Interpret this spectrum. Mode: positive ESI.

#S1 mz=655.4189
80.0550 15
87.0438 20 C4H7O2+
89.0596 100 C4H9O2+
102.0653 24
124.0816 23
133.0874 69
134.0879 14
146.0934 18
147.1174 13 C11H15+
155.0987 27
177.1150 73 C11H15NO+•
199.1271 22
200.1353 14
209.1365 12
221.1368 29 C10H21O5+
230.1539 14 C15H20NO+
243.0704 12 C7H15O9+
243.1553 19
254.1527 13 C17H20NO+
295.1390 17 C12H23O8+
300.2841 12
303.1674 21
388.9178 18
389.8891 15
649.4113 26
652.2625 12
652.3544 15
653.3214 14
-> Best ion formula, uncertain: C27H63N2O15+. Another ion of the same compound would help confirm this. Estimated probability 0.51. RT = 237 s

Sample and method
Species: Homo sapiens
Mass spectrometer: maXis impact HD
Method: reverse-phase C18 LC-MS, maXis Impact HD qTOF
Material: stool (fecal swab)
Extract: 90% ethanol-water
Title: American Gut Phase 1 - Metabolomics
MassIVE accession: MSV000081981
